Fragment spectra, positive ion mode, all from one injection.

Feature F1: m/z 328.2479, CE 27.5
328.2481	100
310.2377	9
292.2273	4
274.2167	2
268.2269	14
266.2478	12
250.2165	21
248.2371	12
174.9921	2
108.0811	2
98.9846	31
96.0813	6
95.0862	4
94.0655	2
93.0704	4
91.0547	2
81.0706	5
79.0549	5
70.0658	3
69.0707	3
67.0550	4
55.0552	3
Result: Mass differences fit H2O to 310.2377, 2 H2O to 292.2273, C2H4O2 to 268.2269. Fragment formulas: 268.2269 C16H30NO2+, 250.2165 C16H28NO+, 248.2371 C17H30N+. Ion C18H34NO4+, likely [M+H]+ of C18H33NO4; structure open. Confidence 0.84.
Candidates for C18H33NO4 [M+H]+, with the chance of each: CC1NC(CCCCCCCCCC(O)CC(=O)O)C=CC1O (in silico): 13% | something else: 87%

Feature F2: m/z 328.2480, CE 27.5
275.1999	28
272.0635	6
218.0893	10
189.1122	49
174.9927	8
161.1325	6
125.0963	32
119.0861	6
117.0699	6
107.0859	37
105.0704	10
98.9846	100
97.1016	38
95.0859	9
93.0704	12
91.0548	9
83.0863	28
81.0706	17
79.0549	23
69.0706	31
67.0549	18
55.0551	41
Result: Fragment formulas: 189.1122 C9H17O4+, 55.0551 C4H7+. Ion formula C18H34NO4+; adduct and structure open. Confidence 0.93.

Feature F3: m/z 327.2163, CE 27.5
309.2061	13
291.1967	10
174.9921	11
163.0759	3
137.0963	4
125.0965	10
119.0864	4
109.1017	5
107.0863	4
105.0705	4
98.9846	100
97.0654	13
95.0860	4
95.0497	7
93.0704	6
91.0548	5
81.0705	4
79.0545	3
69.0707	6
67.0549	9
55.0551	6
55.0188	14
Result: Mass differences fit H2O to 309.2061, 2 H2O to 291.1967. Ion formula C18H31O5+; adduct and structure open. Much of the strong signal is not assigned to this ion.

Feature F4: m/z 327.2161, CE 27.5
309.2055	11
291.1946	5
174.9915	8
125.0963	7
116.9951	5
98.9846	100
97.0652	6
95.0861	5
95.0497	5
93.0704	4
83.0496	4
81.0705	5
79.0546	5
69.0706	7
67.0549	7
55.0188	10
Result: Mass differences fit H2O to 309.2055. Peaks explained: 125.0963 C8H13O+, 69.0706 C5H9+, 67.0549 C5H7+, 55.0188 C3H3O+. Best ion formula, uncertain: C18H31O5+. Much of the strong signal is not assigned to this ion.

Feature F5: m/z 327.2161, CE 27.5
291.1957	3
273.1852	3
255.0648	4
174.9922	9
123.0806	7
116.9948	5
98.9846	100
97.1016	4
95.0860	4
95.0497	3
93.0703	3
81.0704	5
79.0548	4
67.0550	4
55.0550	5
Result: Ion C18H31O5+, likely [M+H]+ of C18H30O5; structure open. Much of the strong signal is not assigned to this ion.

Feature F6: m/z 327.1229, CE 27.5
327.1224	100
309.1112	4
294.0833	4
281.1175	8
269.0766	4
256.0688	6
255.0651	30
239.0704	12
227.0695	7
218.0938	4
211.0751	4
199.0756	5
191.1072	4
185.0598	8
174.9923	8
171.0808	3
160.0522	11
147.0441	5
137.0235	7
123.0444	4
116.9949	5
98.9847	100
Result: Fragment formulas: 281.1175 C18H17O3+, 255.0651 C15H11O4+, 239.0704 C15H11O3+, 185.0598 C12H9O2+. Ion C19H19O5+, likely [M+H]+ of C19H18O5; structure open.

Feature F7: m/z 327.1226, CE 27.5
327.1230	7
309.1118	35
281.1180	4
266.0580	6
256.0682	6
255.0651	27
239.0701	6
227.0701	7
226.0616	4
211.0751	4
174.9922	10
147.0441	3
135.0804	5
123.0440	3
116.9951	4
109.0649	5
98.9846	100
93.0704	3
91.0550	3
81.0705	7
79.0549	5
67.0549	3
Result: Mass differences fit H2O to 309.1118. Ion C19H19O5+, likely [M+H]+ of C19H18O5; structure open. Much of the strong signal is not assigned to this ion.

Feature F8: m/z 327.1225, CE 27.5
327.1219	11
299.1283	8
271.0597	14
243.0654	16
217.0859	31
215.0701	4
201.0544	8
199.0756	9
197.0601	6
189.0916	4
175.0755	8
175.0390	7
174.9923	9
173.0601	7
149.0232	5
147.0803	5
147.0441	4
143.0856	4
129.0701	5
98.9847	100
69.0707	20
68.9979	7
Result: Mass differences fit C4H8 to 271.0597. Fragments: 243.0654 C14H11O4+, 217.0859 C13H13O3+, 69.0707 C5H9+. Best ion formula, uncertain: C19H19O5+. Much of the strong signal is not assigned to this ion.

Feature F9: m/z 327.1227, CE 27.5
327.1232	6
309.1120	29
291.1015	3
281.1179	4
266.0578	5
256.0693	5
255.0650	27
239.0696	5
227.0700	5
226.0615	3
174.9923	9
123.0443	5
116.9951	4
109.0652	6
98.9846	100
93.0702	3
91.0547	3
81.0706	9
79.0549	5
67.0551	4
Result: Mass differences fit H2O to 309.1120. Ion C19H19O5+, likely [M+H]+ of C19H18O5; structure open. Much of the strong signal is not assigned to this ion.

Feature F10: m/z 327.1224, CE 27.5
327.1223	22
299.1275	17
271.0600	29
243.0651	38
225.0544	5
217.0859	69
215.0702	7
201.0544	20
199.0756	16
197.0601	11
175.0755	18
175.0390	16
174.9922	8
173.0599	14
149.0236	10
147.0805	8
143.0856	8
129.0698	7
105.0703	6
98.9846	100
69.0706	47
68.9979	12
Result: Mass differences fit CO to 299.1275, C4H8 to 271.0600. Assigned ions: 217.0859 C13H13O3+, 69.0706 C5H9+. Best ion formula, uncertain: C19H19O5+. Confidence 0.78.

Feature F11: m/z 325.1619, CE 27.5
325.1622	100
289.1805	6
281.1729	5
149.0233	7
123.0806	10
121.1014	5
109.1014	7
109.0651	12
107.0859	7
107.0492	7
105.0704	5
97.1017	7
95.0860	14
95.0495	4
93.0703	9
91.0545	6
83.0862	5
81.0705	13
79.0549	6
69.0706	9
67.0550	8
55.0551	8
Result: Mass differences fit CO2 to 281.1729. Best ion formula, uncertain: C15H26NaO6+. The call may need more than this one scan. Confidence 0.69.

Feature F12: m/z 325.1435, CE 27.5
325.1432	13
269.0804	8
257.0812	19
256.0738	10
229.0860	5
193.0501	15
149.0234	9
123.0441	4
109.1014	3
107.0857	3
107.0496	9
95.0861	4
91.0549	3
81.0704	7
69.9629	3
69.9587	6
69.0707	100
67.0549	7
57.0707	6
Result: Mass differences fit C5H8 to 257.0812. Best ion formula, uncertain: C20H21O4+. Confidence 0.83.

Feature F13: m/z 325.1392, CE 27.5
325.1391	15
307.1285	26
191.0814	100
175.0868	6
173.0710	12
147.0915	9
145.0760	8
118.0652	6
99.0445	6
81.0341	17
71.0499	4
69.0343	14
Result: Mass differences fit H2O to 307.1285. [M+H]+ of C15H20N2O6, probably Quinoxalinedione + 2Methyl +, Cc1cc2[nH]c(=O)c(=O)n(CC(O)C(O)C(O)CO)c2cc1C. Class: Diazanaphthalenes. Confidence 0.76.
Candidates for C15H20N2O6 [M+H]+, with the chance of each: Quinoxalinedione + 2Methyl +, Cc1cc2[nH]c(=O)c(=O)n(CC(O)C(O)C(O)CO)c2cc1C: 76% | Cc1cc2[nH]c(=O)c(=O)[nH]c2c(CC(O)C(O)C(O)CO)c1C: 5% | something else: 19%

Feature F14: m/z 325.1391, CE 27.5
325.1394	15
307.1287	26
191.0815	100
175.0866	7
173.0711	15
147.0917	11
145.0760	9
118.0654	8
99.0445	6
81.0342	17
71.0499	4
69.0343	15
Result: Mass differences fit H2O to 307.1287. [M+H]+ of C15H20N2O6, probably Quinoxalinedione + 2Methyl +, Cc1cc2[nH]c(=O)c(=O)n(CC(O)C(O)C(O)CO)c2cc1C. Class: Diazanaphthalenes. Confidence 0.76.
Candidates for C15H20N2O6 [M+H]+, with the chance of each: Quinoxalinedione + 2Methyl +, Cc1cc2[nH]c(=O)c(=O)n(CC(O)C(O)C(O)CO)c2cc1C: 76% | Cc1cc2[nH]c(=O)c(=O)[nH]c2c(CC(O)C(O)C(O)CO)c1C: 5% | something else: 19%

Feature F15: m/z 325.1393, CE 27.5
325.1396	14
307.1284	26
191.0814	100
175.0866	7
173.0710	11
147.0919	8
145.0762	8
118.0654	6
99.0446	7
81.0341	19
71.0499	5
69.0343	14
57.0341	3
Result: Mass differences fit H2O to 307.1284. Fragments: 307.1284 C15H19N2O5+, 191.0814 C10H11N2O2+, 173.0710 C10H9N2O+, 145.0762 C9H9N2+, 81.0341 C5H5O+, 69.0343 C4H5O+. [M+H]+ of C15H20N2O6, probably Quinoxalinedione + 2Methyl +, Cc1cc2[nH]c(=O)c(=O)n(CC(O)C(O)C(O)CO)c2cc1C. Class: Diazanaphthalenes. Confidence 0.83.
Candidates for C15H20N2O6 [M+H]+, with the chance of each: Quinoxalinedione + 2Methyl +, Cc1cc2[nH]c(=O)c(=O)n(CC(O)C(O)C(O)CO)c2cc1C: 83% | something else: 17%

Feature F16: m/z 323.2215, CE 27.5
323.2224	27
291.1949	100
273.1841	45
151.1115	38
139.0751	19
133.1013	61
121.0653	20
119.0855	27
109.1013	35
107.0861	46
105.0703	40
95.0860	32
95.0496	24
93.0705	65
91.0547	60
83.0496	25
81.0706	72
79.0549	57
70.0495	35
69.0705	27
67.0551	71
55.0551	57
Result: Mass differences fit CH4O to 291.1949. Fragment formulas: 133.1013 C10H13+, 93.0705 C7H9+, 81.0706 C6H9+, 67.0551 C5H7+. Ion formula C19H31O4+; adduct and structure open. Confidence 1.00.

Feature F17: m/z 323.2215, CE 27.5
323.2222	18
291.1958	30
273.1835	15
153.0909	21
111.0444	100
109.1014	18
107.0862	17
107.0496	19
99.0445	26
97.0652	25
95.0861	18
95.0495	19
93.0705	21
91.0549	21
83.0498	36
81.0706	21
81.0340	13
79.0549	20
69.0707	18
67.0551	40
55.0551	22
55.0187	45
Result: Mass differences fit CH4O to 291.1958. Peaks explained: 111.0444 C6H7O2+, 55.0187 C3H3O+. A weak lead: FA 18:4;O2 methyl ester, C19H30O4, [M+H]+. Confidence 0.50.

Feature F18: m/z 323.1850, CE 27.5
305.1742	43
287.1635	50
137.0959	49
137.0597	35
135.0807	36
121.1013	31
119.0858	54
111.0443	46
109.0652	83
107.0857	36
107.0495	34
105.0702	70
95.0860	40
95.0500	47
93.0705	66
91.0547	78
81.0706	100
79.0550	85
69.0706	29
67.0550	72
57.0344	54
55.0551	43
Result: Mass differences fit H2O to 305.1742, 2 H2O to 287.1635. Assigned ions: 81.0706 C6H9+, 79.0550 C6H7+. Ion C18H27O5+, likely [M+H]+ of C18H26O5; structure open. Confidence 0.84.

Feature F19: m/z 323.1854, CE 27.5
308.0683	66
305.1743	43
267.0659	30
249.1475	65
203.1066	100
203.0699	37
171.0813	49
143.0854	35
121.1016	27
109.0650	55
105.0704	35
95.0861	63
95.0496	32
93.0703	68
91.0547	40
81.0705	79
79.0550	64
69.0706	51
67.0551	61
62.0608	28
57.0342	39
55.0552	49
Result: Mass differences fit H2O to 305.1743. Main product ions: 203.1066 C13H15O2+, 81.0705 C6H9+. Ion C18H27O5+, likely [M+H]+ of C18H26O5; structure open. Confidence 0.84.

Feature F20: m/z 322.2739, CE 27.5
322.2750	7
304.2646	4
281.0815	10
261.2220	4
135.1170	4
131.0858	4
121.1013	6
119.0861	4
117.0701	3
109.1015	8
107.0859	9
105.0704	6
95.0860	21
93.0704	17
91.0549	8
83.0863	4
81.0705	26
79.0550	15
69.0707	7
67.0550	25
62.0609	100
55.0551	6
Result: A weak lead: NAE 18:3, C20H35NO2, [M+H]+. Confidence 0.96.

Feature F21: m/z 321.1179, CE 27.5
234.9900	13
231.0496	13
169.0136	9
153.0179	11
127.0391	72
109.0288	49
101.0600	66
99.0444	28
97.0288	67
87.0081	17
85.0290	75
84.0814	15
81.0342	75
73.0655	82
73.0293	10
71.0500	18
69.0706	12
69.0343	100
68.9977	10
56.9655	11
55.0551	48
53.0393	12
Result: By mass alone: 127.0391 C6H7O3+, 109.0288 C6H5O2+, 101.0600 C5H9O2+, 99.0444 C5H7O2+, 97.0288 C5H5O2+, 87.0081 C3H3O3+, 85.0290 C4H5O2+. No confident formula. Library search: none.

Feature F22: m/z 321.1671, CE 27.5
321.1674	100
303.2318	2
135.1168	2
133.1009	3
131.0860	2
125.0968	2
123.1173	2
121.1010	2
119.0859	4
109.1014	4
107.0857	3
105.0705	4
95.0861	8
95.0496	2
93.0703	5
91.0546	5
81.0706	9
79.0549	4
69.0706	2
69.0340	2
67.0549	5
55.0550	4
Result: Ion C16H26NaO5+, likely [M+Na]+ of C16H26O5; structure open. Confidence 0.90.
Candidates for C16H26O5 [M+Na]+, with the chance of each: CC1CCC2C(C)C(O)OC3OC4(C)CCC1C32COO4: 10% | Artemether, COC1OC2OC3(C)CCC4C(C)CCC(C1C)C24OO3: 6% | something else: 84%

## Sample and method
Organism listed for the study: Morus alba
Instrument: Q Exactive
Project: Reference metabolome of Morus alba, several tissues, redundant spectra removed
